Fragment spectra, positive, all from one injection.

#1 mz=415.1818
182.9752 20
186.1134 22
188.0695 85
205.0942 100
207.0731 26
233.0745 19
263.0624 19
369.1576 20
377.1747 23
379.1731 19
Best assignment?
Formula: undetermined. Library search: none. It comes off at 1.3 min.

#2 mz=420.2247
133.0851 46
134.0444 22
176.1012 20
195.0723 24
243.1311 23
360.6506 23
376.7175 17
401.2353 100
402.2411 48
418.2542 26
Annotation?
Formula: undetermined. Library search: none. It comes off at 2.4 min.

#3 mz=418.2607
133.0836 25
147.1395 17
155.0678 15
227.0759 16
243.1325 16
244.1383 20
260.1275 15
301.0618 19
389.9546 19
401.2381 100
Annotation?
Losses from the precursor: NH3 to 401.2381. Fragments with one fitting formula: 147.1395 C8H19O2+. Formula: undetermined. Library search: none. It comes off at 2.4 min.

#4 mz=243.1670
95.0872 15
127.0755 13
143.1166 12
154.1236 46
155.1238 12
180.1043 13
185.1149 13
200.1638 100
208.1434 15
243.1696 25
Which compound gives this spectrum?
Formula: undetermined. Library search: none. It comes off at 3.6 min.

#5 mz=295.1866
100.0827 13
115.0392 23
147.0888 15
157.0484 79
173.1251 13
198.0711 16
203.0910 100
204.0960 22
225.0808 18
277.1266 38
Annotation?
Tentative composition C17H27O4+. A better scan would help confirm this. Some main peaks are unassigned, so the spectrum may be mixed. It comes off at 3.8 min.

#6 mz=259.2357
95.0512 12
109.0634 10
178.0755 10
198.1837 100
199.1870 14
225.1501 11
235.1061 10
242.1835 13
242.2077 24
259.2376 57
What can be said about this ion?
Losses from the precursor: NH3 to 242.2077. Candidate ion formulas, none certain: C14H31N2O2+ 0.27. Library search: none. It comes off at 3.9 min.

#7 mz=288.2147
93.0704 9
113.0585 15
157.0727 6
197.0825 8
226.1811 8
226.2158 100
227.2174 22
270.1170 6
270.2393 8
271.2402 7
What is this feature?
Tentative composition C15H30NO4+. A better scan would help confirm this. It comes off at 4.5 min.
Peak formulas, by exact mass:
m/z 93.0704 C7H9+ loss of C8H21NO4
m/z 113.0585 C6H9O2+ loss of C9H21NO2
m/z 226.1811 C13H24NO2+ loss of C2H6O2
m/z 226.2158 C14H28NO+ loss of CH2O3

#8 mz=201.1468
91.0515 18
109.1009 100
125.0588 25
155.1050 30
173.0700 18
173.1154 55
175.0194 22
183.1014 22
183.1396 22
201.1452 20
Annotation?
Losses from the precursor: C2H4 to 173.1154, C2H6O to 155.1050. Candidate ion formulas, none certain: C11H21O3+ 0.77. The first would be C11H20O3 as [M+H]+. Assuming C11H21O3+: assigned ions: 183.1396 C11H19O2+, 173.1154 C9H17O3+, 155.1050 C9H15O2+, 109.1009 C8H13+. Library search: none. It comes off at 4.7 min.

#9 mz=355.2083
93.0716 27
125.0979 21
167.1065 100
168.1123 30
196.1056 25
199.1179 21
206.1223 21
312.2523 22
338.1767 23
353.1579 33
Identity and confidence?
Fragments with one fitting formula: 125.0979 C8H13O+, 93.0716 C7H9+. Formula: undetermined. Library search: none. It comes off at 4.7 min.

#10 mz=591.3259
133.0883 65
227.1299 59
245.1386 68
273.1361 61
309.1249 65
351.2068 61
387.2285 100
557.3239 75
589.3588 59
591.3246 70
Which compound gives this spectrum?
Tentative composition C29H49O12+. What was isolated is the M+2 isotope of that ion. It comes off at 5.1 min.

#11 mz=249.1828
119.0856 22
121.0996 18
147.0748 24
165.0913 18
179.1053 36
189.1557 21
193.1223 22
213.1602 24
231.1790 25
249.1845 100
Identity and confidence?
Tentative composition C16H25O2+. It comes off at 5.2 min.

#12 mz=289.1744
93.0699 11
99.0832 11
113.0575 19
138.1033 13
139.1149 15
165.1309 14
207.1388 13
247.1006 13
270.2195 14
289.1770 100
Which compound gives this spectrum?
Formula: undetermined. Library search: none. It comes off at 5.5 min.

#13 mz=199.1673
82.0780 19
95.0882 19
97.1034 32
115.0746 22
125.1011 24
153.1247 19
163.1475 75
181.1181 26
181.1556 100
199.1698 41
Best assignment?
Ion formula C12H23O2+; adduct and structure open. It comes off at 5.8 min.

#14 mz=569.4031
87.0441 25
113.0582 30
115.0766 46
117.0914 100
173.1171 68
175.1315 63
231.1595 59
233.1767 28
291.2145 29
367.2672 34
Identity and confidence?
Fragments with one fitting formula: 87.0441 C4H7O2+. Candidate ion formulas, none certain: C32H57O8+ 0.37. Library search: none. It comes off at 6.5 min.

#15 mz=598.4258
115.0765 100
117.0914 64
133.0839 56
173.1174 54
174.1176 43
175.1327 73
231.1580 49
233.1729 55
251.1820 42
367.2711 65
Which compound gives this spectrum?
Formula: undetermined. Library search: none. It comes off at 6.7 min.

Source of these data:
Species: Homo sapiens
Mass spectrometer: maXis
Time: Week 3
Clinical group: healthy
Method: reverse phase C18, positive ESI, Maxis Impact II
Material: skin swab, upper back
Title: Lululemon clothes study
Repository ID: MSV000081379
